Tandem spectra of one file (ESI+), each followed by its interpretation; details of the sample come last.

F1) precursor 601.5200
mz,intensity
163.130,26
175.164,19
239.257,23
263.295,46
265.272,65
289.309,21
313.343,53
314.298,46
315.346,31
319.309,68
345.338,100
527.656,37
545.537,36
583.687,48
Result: Tentative composition C39H69O4+. A better scan would help confirm this. Retention time: 45.6 min.

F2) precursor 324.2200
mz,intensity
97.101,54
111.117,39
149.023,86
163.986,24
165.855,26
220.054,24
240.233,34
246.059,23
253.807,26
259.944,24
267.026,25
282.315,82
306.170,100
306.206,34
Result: Fragments with one fitting formula: 111.117 C8H15+, 97.101 C7H13+. Retention time: 43.6 min.

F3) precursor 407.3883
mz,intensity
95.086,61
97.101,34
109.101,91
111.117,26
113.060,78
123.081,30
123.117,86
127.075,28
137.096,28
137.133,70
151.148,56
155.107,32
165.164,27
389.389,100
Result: C27H51O2+; most likely C27H50O2 as [M+H]+. No structure assigned. (p = 0.90). Retention time: 47.0 min.
Peak formulas, by exact mass: 95.086 = C7H11+; 97.101 = C7H13+; 109.101 = C8H13+; 111.117 = C8H15+; 113.060 = C6H9O2+; 123.081 = C8H11O+; 123.117 = C9H15+; 127.075 = C7H11O2+; 137.096 = C9H13O+; 137.133 = C10H17+; 151.148 = C11H19+; 155.107 = C9H15O2+; 165.164 = C12H21+
Chance of each structure for C27H50O2 [M+H]+: 7% CCCCCCCCCCCCCCCCCCCCCCC1=CC(C)OC1=O (in silico); 93% not listed

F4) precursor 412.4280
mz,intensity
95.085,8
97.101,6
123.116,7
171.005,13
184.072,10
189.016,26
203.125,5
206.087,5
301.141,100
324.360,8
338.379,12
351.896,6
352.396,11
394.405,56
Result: Fragments with one fitting formula: 123.116 C9H15+, 97.101 C7H13+. Retention time: 47.2 min.

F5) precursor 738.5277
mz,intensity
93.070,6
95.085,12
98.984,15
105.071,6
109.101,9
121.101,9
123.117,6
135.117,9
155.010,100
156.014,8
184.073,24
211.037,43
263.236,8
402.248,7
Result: Formula candidates: C38H77NO10P+ (87% of fragment height). Top candidate: [M+H]+ of C38H76NO10P. Under C38H77NO10P+: fragments: 402.248 C20H36NO7+, 263.236 C18H31O+, 211.037 C6H12O6P+, 184.073 C5H15NO4P+, 155.010 C3H8O5P+, 135.117 C10H15+, 123.117 C9H15+, 121.101 C9H13+, 109.101 C8H13+, 105.071 C8H9+, 98.984 H4O4P+, 95.085 C7H11+, 93.070 C7H9+. Retention time: 44.2 min.

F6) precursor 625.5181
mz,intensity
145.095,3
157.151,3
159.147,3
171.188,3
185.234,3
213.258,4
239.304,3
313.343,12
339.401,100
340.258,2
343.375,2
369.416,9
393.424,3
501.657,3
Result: C41H69O4+; most likely C41H70O5 as [M+H-H2O]+. No structure assigned. Likely class: Glycerolipids. A better scan would help confirm this. (p = 0.91). Retention time: 45.5 min.
Peak formulas, by exact mass: 339.401 = C24H51+

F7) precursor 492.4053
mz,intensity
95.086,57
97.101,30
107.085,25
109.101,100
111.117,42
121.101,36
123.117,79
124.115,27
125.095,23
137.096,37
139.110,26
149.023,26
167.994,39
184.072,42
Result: Formula candidates: C30H54NO4+ (63% of fragment height). Top candidate: [M+H]+ of C30H53NO4. Under C30H54NO4+: peaks explained: 149.023 C8H5O3+, 137.096 C9H13O+, 125.095 C8H13O+, 123.117 C9H15+, 121.101 C9H13+, 111.117 C8H15+, 109.101 C8H13+, 107.085 C8H11+, 97.101 C7H13+, 95.086 C7H11+. Retention time: 44.8 min.

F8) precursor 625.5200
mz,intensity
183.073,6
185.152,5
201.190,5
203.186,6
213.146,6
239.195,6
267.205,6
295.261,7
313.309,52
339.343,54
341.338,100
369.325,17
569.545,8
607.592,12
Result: The ion is C41H69O4+. A better scan would help confirm this. Retention time: 47.6 min.

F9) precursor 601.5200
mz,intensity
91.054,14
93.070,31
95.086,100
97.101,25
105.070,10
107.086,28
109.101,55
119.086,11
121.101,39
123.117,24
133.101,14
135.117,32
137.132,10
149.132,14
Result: C39H69O4+; most likely C39H70O5 as [M+H-H2O]+. No structure assigned. (p = 0.83). Retention time: 44.3 min.
Peak formulas, by exact mass: 91.054 = C7H7+; 93.070 = C7H9+; 95.086 = C7H11+; 97.101 = C7H13+; 105.070 = C8H9+; 107.086 = C8H11+; 109.101 = C8H13+; 119.086 = C9H11+; 121.101 = C9H13+; 123.117 = C9H15+; 133.101 = C10H13+; 135.117 = C10H15+; 137.132 = C10H17+; 149.132 = C11H17+

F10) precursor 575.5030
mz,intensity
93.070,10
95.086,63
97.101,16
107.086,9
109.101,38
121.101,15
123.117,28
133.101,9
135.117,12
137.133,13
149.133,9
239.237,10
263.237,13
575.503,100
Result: Tentative composition C37H67O4+. (p = 0.56). Retention time: 46.3 min.
Peak formulas, by exact mass: 93.070 = C7H9+; 95.086 = C7H11+; 97.101 = C7H13+; 107.086 = C8H11+; 109.101 = C8H13+; 121.101 = C9H13+; 123.117 = C9H15+; 133.101 = C10H13+; 135.117 = C10H15+; 137.133 = C10H17+; 149.133 = C11H17+; 239.237 = C16H31O+; 263.237 = C18H31O+; 575.503 = C37H67O4+ precursor

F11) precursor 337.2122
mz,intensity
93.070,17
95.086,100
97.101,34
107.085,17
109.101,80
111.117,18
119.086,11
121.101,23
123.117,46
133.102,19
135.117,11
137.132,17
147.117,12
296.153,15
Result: Formula candidates: C18H29N2O4+ (92% of fragment height). Fragments with one fitting formula: 147.117 C11H15+, 137.132 C10H17+, 135.117 C10H15+, 133.102 C10H13+, 123.117 C9H15+, 121.101 C9H13+, 119.086 C9H11+, 111.117 C8H15+, 109.101 C8H13+, 107.085 C8H11+, 97.101 C7H13+, 95.086 C7H11+, 93.070 C7H9+. Retention time: 43.6 min.

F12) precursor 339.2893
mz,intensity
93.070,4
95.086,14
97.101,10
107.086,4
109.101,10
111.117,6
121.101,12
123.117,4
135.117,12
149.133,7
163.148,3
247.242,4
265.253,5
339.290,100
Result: C21H39O3+; most likely C21H40O4 as [M+H-H2O]+. No structure assigned. (p = 0.84). Retention time: 47.0 min.
Peak formulas, by exact mass: 93.070 = C7H9+; 95.086 = C7H11+; 97.101 = C7H13+; 107.086 = C8H11+; 109.101 = C8H13+; 111.117 = C8H15+; 121.101 = C9H13+; 123.117 = C9H15+; 135.117 = C10H15+; 149.133 = C11H17+; 163.148 = C12H19+; 247.242 = C18H31+; 265.253 = C18H33O+; 339.290 = C21H39O3+ precursor

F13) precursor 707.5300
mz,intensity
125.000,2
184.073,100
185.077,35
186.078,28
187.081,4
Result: A weak lead: PC 29:1, C37H72NO8P, [M+NH4]+. A better scan would help confirm this. (p = 0.66). Retention time: 46.8 min.
Peak formulas, by exact mass: 184.073 = C5H15NO4P+

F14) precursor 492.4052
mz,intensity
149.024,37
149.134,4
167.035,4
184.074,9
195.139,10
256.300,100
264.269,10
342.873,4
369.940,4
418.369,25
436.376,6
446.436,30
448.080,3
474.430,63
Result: Tentative composition C30H54NO4+. A better scan would help confirm this. (p = 0.63). Retention time: 46.9 min.
Peak formulas, by exact mass: 149.024 = C8H5O3+; 167.035 = C8H7O4+; 195.139 = C12H19O2+; 256.300 = C17H38N+; 264.269 = C18H34N+; 418.369 = C27H48NO2+; 436.376 = C27H50NO3+

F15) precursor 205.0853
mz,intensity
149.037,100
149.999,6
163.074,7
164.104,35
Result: Tentative composition C12H13O3+. A better scan would help confirm this. Retention time: 45.8 min.

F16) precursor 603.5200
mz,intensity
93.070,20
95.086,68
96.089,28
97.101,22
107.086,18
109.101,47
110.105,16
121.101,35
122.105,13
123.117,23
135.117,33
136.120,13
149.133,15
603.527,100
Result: Fragments with one fitting formula: 149.133 C11H17+, 135.117 C10H15+, 123.117 C9H15+, 121.101 C9H13+, 109.101 C8H13+, 107.086 C8H11+, 97.101 C7H13+, 95.086 C7H11+, 93.070 C7H9+. Retention time: 46.2 min.

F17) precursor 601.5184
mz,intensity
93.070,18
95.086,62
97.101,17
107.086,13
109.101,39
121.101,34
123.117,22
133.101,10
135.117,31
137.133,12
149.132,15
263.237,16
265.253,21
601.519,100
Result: C39H69O4+; most likely C39H70O5 as [M+H-H2O]+. No structure assigned. (p = 0.84). Retention time: 46.6 min.
Peak formulas, by exact mass: 93.070 = C7H9+; 95.086 = C7H11+; 97.101 = C7H13+; 107.086 = C8H11+; 109.101 = C8H13+; 121.101 = C9H13+; 123.117 = C9H15+; 133.101 = C10H13+; 135.117 = C10H15+; 137.133 = C10H17+; 149.132 = C11H17+; 263.237 = C18H31O+; 265.253 = C18H33O+; 601.519 = C39H69O4+ precursor

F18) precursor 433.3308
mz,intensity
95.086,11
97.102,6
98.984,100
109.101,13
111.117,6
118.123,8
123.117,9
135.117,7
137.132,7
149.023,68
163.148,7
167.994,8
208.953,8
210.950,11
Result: Tentative composition C27H45O4+. Retention time: 43.7 min.

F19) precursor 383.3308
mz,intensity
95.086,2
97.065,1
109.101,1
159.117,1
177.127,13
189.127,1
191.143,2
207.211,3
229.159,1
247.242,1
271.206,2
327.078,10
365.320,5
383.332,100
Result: Precursor loses H2O to 365.320. Fragments with one fitting formula: 159.117 C12H15+, 109.101 C8H13+, 95.086 C7H11+. Retention time: 47.9 min.

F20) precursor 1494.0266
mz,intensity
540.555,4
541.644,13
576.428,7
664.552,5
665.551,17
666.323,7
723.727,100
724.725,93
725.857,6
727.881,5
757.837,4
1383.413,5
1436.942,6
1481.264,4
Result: Tentative composition C80H151O20P2+. This ion alone may not settle the call. Much of the strong signal is not assigned to this ion. Retention time: 45.2 min.

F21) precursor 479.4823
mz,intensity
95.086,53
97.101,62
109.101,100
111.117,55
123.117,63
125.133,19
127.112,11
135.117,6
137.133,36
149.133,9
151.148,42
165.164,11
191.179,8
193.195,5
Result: Formula candidates: C32H63O2+ (100% of fragment height). Under C32H63O2+: fragments: 193.195 C14H25+, 191.179 C14H23+, 165.164 C12H21+, 151.148 C11H19+, 149.133 C11H17+, 137.133 C10H17+, 135.117 C10H15+, 127.112 C8H15O+, 125.133 C9H17+, 123.117 C9H15+, 111.117 C8H15+, 109.101 C8H13+, 97.101 C7H13+, 95.086 C7H11+. Retention time: 46.7 min.

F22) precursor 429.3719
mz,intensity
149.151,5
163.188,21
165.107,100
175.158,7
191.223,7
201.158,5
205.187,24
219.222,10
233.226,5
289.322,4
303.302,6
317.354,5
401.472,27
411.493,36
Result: The ion is C29H49O2+. A better scan would help confirm this. Much of the strong signal is not assigned to this ion. Retention time: 45.2 min.

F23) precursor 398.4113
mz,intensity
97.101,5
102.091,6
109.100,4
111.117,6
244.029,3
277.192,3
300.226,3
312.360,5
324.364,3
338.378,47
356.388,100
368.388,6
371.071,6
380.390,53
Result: Fragments with one fitting formula: 111.117 C8H15+, 97.101 C7H13+. Retention time: 45.9 min.

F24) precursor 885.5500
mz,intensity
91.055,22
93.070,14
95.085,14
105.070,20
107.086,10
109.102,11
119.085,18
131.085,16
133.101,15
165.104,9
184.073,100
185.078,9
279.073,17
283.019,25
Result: Fragments with one fitting formula: 133.101 C10H13+, 131.085 C10H11+, 119.085 C9H11+, 109.102 C8H13+, 107.086 C8H11+, 105.070 C8H9+, 95.085 C7H11+, 93.070 C7H9+, 91.055 C7H7+. Retention time: 45.7 min.

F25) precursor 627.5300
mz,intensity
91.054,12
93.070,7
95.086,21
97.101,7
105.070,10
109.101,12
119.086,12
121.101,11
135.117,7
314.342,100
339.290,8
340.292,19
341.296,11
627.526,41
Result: Formula candidates: C36H71N2O6+ (90% of fragment height). Fragments with one fitting formula: 135.117 C10H15+, 121.101 C9H13+, 119.086 C9H11+, 109.101 C8H13+, 105.070 C8H9+, 97.101 C7H13+, 95.086 C7H11+, 93.070 C7H9+, 91.054 C7H7+. Retention time: 44.0 min.

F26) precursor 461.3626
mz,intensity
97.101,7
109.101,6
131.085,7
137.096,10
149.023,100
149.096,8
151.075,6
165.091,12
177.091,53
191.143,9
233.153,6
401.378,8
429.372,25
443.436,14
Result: Tentative composition C29H49O4+. (p = 0.83). Retention time: 46.9 min.
Peak formulas, by exact mass: 97.101 = C7H13+; 109.101 = C8H13+; 131.085 = C10H11+; 137.096 = C9H13O+; 149.023 = C8H5O3+; 149.096 = C10H13O+; 151.075 = C9H11O2+; 165.091 = C10H13O2+; 177.091 = C11H13O2+; 191.143 = C13H19O+; 233.153 = C15H21O2+

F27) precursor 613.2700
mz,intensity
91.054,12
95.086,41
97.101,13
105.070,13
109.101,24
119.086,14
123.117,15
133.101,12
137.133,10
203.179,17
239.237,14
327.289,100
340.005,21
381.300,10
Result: Formula candidates: C26H45O16+ (94% of fragment height). Top candidate: [M+H]+ of C26H44O16. Under C26H45O16+: fragment formulas: 327.289 C20H39O3+, 239.237 C16H31O+, 203.179 C15H23+, 137.133 C10H17+, 133.101 C10H13+, 123.117 C9H15+, 119.086 C9H11+, 109.101 C8H13+, 105.070 C8H9+, 97.101 C7H13+, 95.086 C7H11+, 91.054 C7H7+. Retention time: 46.6 min.

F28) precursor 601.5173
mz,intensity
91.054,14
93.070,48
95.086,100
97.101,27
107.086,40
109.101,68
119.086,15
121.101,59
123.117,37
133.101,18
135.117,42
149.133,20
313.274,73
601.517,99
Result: Tentative composition C39H69O4+. Retention time: 47.7 min.
Peak formulas, by exact mass: 91.054 = C7H7+; 93.070 = C7H9+; 95.086 = C7H11+; 97.101 = C7H13+; 107.086 = C8H11+; 109.101 = C8H13+; 119.086 = C9H11+; 121.101 = C9H13+; 123.117 = C9H15+; 133.101 = C10H13+; 135.117 = C10H15+; 149.133 = C11H17+; 313.274 = C19H37O3+; 601.517 = C39H69O4+ precursor

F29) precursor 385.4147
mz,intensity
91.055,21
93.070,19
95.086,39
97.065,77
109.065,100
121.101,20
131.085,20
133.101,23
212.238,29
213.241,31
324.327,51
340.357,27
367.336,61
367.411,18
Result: Precursor loses C2H7N to 340.357. Fragments with one fitting formula: 133.101 C10H13+, 131.085 C10H11+, 121.101 C9H13+, 95.086 C7H11+, 93.070 C7H9+, 91.055 C7H7+. Retention time: 47.7 min.

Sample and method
Sample origin: Mus musculus; MERS coronavirus
MS platform: LTQ Orbitrap Velos
Treatment: icMERS-CoV MA1 infection, 5x10^6 pfu
Time: day 7
Dose: 5x10^6 pfu
Strain: C57BL/6J-hDPP4
Material: lung
Method: lipidomics LC-MS/MS positive mode, LTQ Orbitrap Velos, HSS T3
Project: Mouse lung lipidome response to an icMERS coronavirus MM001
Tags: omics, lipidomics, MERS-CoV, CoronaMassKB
